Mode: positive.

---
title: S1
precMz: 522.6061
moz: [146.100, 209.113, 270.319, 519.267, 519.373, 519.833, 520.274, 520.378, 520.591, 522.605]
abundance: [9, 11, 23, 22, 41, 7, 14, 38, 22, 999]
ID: Likely inorganic or metal-containing ion. A better scan would help confirm this. Confidence 0.72. Eluted at 544 s.

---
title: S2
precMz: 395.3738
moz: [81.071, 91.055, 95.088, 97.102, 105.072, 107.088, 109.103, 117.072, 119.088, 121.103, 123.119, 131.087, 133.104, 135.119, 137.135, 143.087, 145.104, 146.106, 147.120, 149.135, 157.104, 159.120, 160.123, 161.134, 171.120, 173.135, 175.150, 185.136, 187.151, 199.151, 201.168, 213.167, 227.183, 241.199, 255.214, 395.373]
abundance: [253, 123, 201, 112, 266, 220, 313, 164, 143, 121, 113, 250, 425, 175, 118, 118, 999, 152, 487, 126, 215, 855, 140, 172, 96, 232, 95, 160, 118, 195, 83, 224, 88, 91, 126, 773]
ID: Small ions: 97.102 C7H13+, 81.071 C6H9+. No confident formula. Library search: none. Eluted at 552 s.

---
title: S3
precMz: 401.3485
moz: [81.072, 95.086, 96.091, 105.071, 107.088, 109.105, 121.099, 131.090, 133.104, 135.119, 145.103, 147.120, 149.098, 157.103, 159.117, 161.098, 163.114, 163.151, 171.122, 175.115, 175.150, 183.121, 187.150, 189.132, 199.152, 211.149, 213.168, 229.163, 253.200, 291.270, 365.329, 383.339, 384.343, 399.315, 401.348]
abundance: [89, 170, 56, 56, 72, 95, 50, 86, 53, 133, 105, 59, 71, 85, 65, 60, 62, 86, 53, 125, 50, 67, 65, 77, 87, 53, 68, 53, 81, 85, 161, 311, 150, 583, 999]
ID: Losses from the precursor: H2O to 383.339, 2 H2O to 365.329. Small ions: 95.086 C7H11+. No confident formula. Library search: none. Eluted at 532 s.

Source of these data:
Sample origin: Homo sapiens
MS platform: impact
Method: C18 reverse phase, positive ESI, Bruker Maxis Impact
Extract: methanol-water (1:1)
Material: feces
Clinical group: healthy
Study: SEED Grants - - Fecal
Accession: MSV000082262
